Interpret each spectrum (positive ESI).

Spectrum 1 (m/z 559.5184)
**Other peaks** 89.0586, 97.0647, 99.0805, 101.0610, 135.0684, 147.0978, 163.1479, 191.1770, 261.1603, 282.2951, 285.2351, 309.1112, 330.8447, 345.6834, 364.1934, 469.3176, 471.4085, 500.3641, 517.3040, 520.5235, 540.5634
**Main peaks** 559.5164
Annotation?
Best ion formula, uncertain: C34H68N2NaO2+. This ion alone may not settle the call. Eluted at 10.4 min.

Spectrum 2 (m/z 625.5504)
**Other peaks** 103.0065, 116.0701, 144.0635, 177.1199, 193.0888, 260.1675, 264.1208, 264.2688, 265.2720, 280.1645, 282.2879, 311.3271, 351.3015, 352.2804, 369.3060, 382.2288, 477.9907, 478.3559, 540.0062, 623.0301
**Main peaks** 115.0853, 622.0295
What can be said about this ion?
Best ion formula, uncertain: C37H73N2O5+. Some main peaks are unassigned, so the spectrum may be mixed. Eluted at 10.5 min.

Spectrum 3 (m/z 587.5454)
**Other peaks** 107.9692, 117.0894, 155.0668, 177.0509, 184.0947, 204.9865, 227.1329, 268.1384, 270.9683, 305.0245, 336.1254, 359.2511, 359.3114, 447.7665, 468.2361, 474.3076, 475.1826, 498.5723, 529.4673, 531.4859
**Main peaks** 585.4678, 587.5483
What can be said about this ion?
Best ion formula, uncertain: C36H72N2NaO2+. This ion alone may not settle the call. Some main peaks are unassigned, so the spectrum may be mixed. Eluted at 10.7 min.

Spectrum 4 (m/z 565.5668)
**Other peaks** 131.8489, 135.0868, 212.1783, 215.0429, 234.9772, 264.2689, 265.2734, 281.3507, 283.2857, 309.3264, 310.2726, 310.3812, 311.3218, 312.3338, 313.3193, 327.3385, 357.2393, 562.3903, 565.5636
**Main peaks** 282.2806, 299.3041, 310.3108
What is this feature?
Best ion formula, uncertain: C36H73N2O2+. Eluted at 10.8 min.
Candidates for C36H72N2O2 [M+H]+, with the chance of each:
N-[2-(hexadecanoylamino)ethyl]octadecanamide, CCCCCCCCCCCCCCCCCC(=O)NCCNC(=O)CCCCCCCCCCCCCCC (29%)
N-[4-(hexadecanoylamino)butyl]hexadecanamide, CCCCCCCCCCCCCCCC(=O)NCCCCNC(=O)CCCCCCCCCCCCCCC (13%)
not listed (58%)
Annotated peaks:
m/z 264.2689 C18H34N+
m/z 282.2806 C18H36NO+
m/z 299.3041 C18H39N2O+
m/z 309.3264 C20H41N2+
m/z 310.2726 C19H36NO2+
m/z 310.3108 C20H40NO+
m/z 313.3193 C19H41N2O+
m/z 327.3385 C20H43N2O+
m/z 565.5636 precursor

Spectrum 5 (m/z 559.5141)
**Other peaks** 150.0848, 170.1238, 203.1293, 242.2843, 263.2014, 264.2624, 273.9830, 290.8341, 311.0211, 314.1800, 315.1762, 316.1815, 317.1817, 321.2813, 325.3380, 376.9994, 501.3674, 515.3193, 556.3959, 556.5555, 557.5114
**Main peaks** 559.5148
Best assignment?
Best ion formula, uncertain: C34H68N2NaO2+. This ion alone may not settle the call. Some main peaks are unassigned, so the spectrum may be mixed. Eluted at 11.0 min.

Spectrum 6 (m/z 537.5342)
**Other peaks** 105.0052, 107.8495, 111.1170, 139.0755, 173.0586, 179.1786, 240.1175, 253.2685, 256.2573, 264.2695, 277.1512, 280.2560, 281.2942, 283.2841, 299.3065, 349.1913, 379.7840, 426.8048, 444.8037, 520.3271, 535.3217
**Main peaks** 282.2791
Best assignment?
Best ion formula, uncertain: C34H69N2O2+. Eluted at 11.0 min.
Candidates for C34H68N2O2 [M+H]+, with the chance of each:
N-[2-(hexadecanoylamino)ethyl]hexadecanamide, CCCCCCCCCCCCCCCC(=O)NCCNC(=O)CCCCCCCCCCCCCCC (20%)
2-hexyl-N-[2-(2-hexyldecanoylamino)ethyl]decanamide, CCCCCCCCC(CCCCCC)C(=O)NCCNC(=O)C(CCCCCC)CCCCCCCC (3%)
not listed (77%)
Annotated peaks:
m/z 139.0755 C8H11O2+
m/z 264.2695 C18H34N+
m/z 281.2942 C18H37N2+
m/z 282.2791 C18H36NO+
m/z 299.3065 C18H39N2O+

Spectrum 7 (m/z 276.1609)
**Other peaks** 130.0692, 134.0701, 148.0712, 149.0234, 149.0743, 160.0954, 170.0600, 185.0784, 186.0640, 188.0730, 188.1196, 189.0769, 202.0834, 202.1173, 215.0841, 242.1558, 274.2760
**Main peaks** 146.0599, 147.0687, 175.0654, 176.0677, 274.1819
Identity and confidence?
Ion C16H22NO3+, likely [M+H]+ of C16H21NO3; structure open. Some main peaks are unassigned, so the spectrum may be mixed. Eluted at 11.3 min.

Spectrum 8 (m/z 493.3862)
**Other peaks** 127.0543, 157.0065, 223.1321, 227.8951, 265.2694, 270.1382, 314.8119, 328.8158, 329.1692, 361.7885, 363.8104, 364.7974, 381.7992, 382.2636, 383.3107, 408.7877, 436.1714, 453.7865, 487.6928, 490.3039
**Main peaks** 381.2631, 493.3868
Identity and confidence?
Best ion formula, uncertain: C28H54NaO5+. A better scan would help confirm this. Eluted at 11.3 min.

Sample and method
Organism listed for the study: Homo sapiens
MS platform: maXis
Preparation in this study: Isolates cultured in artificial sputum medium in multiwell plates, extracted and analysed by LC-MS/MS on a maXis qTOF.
Material: culture
Medium: artificial sputum medium
Title: CF Strains ASM Media
Tags: Cystic Fibrosis, isolates, pathogen
Repository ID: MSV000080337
